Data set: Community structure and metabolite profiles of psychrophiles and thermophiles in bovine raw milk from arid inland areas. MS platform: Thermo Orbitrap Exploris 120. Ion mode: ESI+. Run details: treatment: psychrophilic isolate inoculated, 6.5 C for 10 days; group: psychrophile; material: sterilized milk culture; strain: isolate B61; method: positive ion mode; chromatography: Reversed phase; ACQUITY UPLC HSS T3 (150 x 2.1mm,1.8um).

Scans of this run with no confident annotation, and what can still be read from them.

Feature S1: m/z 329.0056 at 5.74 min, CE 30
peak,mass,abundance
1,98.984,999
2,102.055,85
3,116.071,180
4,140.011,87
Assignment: The ion is C9H19Cl3O4P+. Likely class: Organic phosphoric acids and derivatives. What was isolated is the M+2 isotope of that ion.

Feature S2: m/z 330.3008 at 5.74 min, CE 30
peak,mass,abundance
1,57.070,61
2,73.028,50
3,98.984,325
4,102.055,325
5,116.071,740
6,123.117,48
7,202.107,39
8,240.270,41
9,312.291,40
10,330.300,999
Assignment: [M+H]+ of C19H39NO3; a weak lead is CCCCCCCCCCCCCCCNC(C(=O)O)C(C)O or something close to it.
Peak assignments: 330.300 = C19H40NO3+ (precursor) | 312.291 = C19H38NO2+ (H2O lost) | 240.270 = C16H34N+ (C3H6O3 lost) | 123.117 = C9H15+ | 116.071 = C5H10NO2+ | 102.055 = C4H8NO2+ | 73.028 = C3H5O2+ | 57.070 = C4H9+
Ranked candidates for C19H39NO3 [M+H]+: CCCCCCCCCCCCCCCNC(C(=O)O)C(C)O 0.65 | not listed 0.35

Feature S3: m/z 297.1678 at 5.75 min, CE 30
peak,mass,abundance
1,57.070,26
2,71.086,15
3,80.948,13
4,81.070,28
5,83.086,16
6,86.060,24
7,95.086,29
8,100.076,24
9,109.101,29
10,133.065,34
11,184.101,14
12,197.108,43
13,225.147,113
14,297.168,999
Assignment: Ion formula probably C14H26NaO5+.
Peak assignments: 297.168 = C14H26NaO5+ (precursor) | 225.147 = C11H22NaO3+ (C3H4O2 lost) | 133.065 = C9H9O+ (C5H17NaO4 lost) | 109.101 = C8H13+ (C6H13NaO5 lost) | 95.086 = C7H11+ | 83.086 = C6H11+ | 81.070 = C6H9+ | 71.086 = C5H11+ | 57.070 = C4H9+

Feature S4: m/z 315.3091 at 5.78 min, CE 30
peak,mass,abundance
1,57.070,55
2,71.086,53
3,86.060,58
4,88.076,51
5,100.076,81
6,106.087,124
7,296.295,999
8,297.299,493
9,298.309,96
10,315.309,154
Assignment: Ion C19H40NO2+, likely [M+H]+ of C19H39NO2; structure open. What was isolated is the M+1 isotope of that ion.

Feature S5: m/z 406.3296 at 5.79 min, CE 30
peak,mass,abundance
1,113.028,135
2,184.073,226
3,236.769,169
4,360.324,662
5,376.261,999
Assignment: Ion formula probably C23H45NNaO3+. Some main peaks are unassigned, so the spectrum may be mixed.

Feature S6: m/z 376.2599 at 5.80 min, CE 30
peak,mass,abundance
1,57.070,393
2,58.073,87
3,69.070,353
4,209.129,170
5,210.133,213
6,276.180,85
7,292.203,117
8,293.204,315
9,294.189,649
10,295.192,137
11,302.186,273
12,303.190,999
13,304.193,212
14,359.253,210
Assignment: Ion formula probably C21H34N3O3+. May be an in-source fragment. Some main peaks are unassigned, so the spectrum may be mixed.

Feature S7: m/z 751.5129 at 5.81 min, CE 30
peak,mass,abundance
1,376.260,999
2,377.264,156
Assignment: Ion formula probably C42H67N6O6+.
Peak assignments: 376.260 = C21H34N3O3+

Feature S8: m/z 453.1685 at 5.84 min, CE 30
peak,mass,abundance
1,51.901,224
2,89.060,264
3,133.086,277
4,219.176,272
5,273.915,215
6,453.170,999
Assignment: The ion is C24H30KO6+. This ion alone may not settle the call.

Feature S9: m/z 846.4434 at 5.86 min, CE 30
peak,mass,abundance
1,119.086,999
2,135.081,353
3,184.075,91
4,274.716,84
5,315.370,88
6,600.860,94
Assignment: Ion formula probably C48H64NO12+. This ion alone may not settle the call.
Peak assignments: 135.081 = C9H11O+ | 119.086 = C9H11+

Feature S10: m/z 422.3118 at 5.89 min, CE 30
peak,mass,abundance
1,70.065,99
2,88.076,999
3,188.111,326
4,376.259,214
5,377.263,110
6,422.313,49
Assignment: Small ions: 88.076 C4H10NO+, 70.065 C4H8N+. No confident formula. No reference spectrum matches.

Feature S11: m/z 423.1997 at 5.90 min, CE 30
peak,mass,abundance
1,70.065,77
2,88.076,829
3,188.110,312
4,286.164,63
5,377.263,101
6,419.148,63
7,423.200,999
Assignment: Small ions: 88.076 C4H10NO+, 70.065 C4H8N+. No confident formula. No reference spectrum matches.

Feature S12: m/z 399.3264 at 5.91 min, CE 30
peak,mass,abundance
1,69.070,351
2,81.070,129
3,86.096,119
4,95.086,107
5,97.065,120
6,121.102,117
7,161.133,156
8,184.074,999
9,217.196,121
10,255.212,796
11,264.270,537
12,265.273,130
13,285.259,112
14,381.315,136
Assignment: Losses from the precursor: H2O to 381.315. Small ions: 161.133 C12H17+, 121.102 C9H13+, 97.065 C6H9O+, 95.086 C7H11+, 86.096 C5H12N+, 81.070 C6H9+, 69.070 C5H9+. No confident formula. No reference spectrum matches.

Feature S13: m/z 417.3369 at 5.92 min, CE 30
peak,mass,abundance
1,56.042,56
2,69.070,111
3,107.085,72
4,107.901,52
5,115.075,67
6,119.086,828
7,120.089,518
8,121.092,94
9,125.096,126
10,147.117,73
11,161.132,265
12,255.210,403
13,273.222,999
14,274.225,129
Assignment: [M+H]+ of C27H44O3; a weak lead is Tigogenin, CC1CCC2(OC1)OC1CC3C4CCC5CC(O)CCC5(C)C4CCC3(C)C1C2C or something close to it. Likely class: Prenol lipids.
Peak assignments: 273.222 = C19H29O+ (C8H16O2 lost) | 255.210 = C19H27+ (C8H18O3 lost) | 161.132 = C12H17+ | 147.117 = C11H15+ | 125.096 = C8H13O+ | 119.086 = C9H11+ | 115.075 = C6H11O2+ | 107.085 = C8H11+ | 69.070 = C5H9+
Ranked candidates for C27H44O3 [M+H]+: Tigogenin, CC1CCC2(OC1)OC1CC3C4CCC5CC(O)CCC5(C)C4CCC3(C)C1C2C 0.20 | CC1CCC2(OC1)OC1CC3C4CCC5CCC(O)CC5(C)C4CCC3(C)C1C2C 0.13 | CC1=C(CCC(C)CO)OC2CC3C4CCC5CC(O)CCC5(C)C4CCC3(C)C12 0.10 | not listed 0.57

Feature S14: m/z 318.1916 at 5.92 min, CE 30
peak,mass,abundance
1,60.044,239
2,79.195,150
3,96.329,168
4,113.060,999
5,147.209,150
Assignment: Ion formula probably C15H28NO6+. This scan alone may not settle the call.
Peak assignments: 113.060 = C6H9O2+

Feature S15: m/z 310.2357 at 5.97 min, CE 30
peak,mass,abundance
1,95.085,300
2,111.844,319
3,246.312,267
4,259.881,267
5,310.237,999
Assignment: The ion is C16H33NNaO3+. This ion alone may not settle the call.

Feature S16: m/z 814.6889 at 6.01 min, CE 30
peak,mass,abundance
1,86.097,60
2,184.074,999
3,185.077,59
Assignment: Lipid SM 42:2;O2 (C47H93N2O6P, [M+H]+); chains and positions are not fixed. What was isolated is the M+1 isotope of that ion.

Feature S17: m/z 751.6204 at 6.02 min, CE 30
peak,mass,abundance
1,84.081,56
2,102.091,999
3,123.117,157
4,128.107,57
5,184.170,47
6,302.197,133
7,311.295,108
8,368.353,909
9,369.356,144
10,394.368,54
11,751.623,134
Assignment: Small ions: 128.107 C7H14NO+, 123.117 C9H15+, 102.091 C5H12NO+, 84.081 C5H10N+. Candidate ion formulas, none certain: C44H83N2O7+ (score 0.48, explains 83%). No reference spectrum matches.

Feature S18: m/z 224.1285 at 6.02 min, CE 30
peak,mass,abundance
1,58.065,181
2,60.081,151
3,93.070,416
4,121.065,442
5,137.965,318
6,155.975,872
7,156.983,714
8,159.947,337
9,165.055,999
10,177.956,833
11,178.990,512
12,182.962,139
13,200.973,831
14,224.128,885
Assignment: Ion formula probably C12H18NO3+. Some main peaks are unassigned, so the spectrum may be mixed. The spectrum may be mixed.

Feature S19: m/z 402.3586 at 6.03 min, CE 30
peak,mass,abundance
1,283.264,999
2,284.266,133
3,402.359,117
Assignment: Ion formula probably C23H48NO4+.
Peak assignments: 402.359 = C23H48NO4+ (precursor) | 283.264 = C18H35O2+ (C5H13NO2 lost)
Ranked candidates: 12-(oxan-2-yloxy)octadecanoic acid, CCCCCCC(CCCCCCCCCCC(=O)O)OC1CCCCO1 as [M+NH4]+ 0.13 | 2-hexadecanoyloxyethyl-bis(2-hydroxyethyl)-methylazanium, CCCCCCCCCCCCCCCC(=O)OCC[N+](C)(CCO)CCO as [M]+ 0.05 | not listed 0.82

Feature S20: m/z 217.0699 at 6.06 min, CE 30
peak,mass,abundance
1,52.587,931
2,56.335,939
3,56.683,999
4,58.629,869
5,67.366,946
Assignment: Ion formula probably C8H10N4NaO2+. This ion alone may not settle the call.

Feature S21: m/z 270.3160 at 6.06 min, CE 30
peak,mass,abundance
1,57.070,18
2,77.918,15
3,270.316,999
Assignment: The ion is C18H40N+. Likely class: Organonitrogen compounds. This scan alone may not settle the call.
Peak assignments: 270.316 = C18H40N+ (precursor) | 57.070 = C4H9+

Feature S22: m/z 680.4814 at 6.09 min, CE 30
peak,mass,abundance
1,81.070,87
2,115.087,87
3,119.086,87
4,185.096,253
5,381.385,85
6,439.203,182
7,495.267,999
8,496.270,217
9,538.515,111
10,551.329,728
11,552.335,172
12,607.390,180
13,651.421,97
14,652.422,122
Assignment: [M+NH4]+ of C42H63O4P; a weak lead is Tris(2,4-di-tert-butylphenyl)phosphate, CC(C)(C)c1ccc(OP(=O)(Oc2ccc(C(C)(C)C)cc2C(C)(C)C)Oc2ccc(C(C)(C)C)cc2C(C)(C)C)c(C(C)(C)C)c1 or something close to it.
Peak assignments: 551.329 = C34H48O4P+ (C8H19N lost) | 495.267 = C30H40O4P+ (C12H27N lost) | 439.203 = C26H32O4P+ | 185.096 = C13H13O+ | 119.086 = C9H11+ | 81.070 = C6H9+
Ranked candidates for C42H63O4P [M+NH4]+: Tris(2,4-di-tert-butylphenyl)phosphate, CC(C)(C)c1ccc(OP(=O)(Oc2ccc(C(C)(C)C)cc2C(C)(C)C)Oc2ccc(C(C)(C)C)cc2C(C)(C)C)c(C(C)(C)C)c1 0.42 | tris(3,5-ditert-butylphenyl) phosphate, CC(C)(C)c1cc(OP(=O)(Oc2cc(C(C)(C)C)cc(C(C)(C)C)c2)Oc2cc(C(C)(C)C)cc(C(C)(C)C)c2)cc(C(C)(C)C)c1 0.05 | not listed 0.53

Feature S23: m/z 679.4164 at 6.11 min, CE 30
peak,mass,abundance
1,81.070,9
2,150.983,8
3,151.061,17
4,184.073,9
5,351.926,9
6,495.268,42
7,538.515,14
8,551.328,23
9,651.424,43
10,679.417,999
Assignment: Small ions: 151.061 C6H7N4O+, 81.070 C6H9+. No confident formula. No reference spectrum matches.

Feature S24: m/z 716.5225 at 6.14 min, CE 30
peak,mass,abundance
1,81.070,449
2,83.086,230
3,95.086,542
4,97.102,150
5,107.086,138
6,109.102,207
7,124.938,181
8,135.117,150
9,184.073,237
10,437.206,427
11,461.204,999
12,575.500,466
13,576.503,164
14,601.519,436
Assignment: Ion formula probably C39H75NO8P+. Likely class: Glycerophospholipids.
Peak assignments: 184.073 = C5H15NO4P+ | 135.117 = C10H15+ | 109.102 = C8H13+ | 107.086 = C8H11+ | 97.102 = C7H13+ | 95.086 = C7H11+ | 83.086 = C6H11+ | 81.070 = C6H9+

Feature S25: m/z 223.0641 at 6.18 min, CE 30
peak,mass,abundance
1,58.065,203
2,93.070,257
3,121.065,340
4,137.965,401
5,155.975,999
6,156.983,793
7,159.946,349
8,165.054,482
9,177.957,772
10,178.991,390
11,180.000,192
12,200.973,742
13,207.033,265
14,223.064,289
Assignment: Likely metal adduct ion.

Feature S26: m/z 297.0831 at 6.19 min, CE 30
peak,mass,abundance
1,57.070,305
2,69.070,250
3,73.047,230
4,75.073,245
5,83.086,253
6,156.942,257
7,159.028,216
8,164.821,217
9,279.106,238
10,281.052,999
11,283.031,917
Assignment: Likely siloxane background ion. This scan alone may not settle the call.

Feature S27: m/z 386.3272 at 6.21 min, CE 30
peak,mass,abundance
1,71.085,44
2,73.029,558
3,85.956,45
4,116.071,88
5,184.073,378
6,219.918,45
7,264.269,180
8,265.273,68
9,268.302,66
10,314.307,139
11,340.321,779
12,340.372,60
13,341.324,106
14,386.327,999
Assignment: Losses from the precursor: CH2O2 to 340.321. Small ions: 116.071 C5H10NO2+, 73.029 C3H5O2+, 71.085 C5H11+. No confident formula. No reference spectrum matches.

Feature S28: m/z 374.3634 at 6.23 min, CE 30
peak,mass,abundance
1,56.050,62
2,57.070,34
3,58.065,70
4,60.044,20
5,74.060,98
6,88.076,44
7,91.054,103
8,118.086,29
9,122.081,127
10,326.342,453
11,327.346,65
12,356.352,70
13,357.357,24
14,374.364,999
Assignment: [M+H]+ of C22H47NO3; a weak lead is N,N-bis(2-hydroxyethyl)octadecan-1-amine oxide, CCCCCCCCCCCCCCCCCC[N+]([O-])(CCO)CCO or something close to it. Likely class: Organonitrogen compounds.
Peak assignments: 374.364 = C22H48NO3+ (precursor) | 356.352 = C22H46NO2+ (H2O lost) | 326.342 = C21H44NO+ (CH4O2 lost) | 122.081 = C4H12NO3+ | 118.086 = C5H12NO2+ | 91.054 = C7H7+ | 88.076 = C4H10NO+ | 74.060 = C3H8NO+ | 60.044 = C2H6NO+ | 58.065 = C3H8N+ | 57.070 = C4H9+ | 56.050 = C3H6N+
Ranked candidates for C22H47NO3 [M+H]+: N,N-bis(2-hydroxyethyl)octadecan-1-amine oxide, CCCCCCCCCCCCCCCCCC[N+]([O-])(CCO)CCO 0.58 | not listed 0.42

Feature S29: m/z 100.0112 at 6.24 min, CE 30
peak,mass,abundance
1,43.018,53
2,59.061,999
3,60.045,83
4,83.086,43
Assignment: No confident formula. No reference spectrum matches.
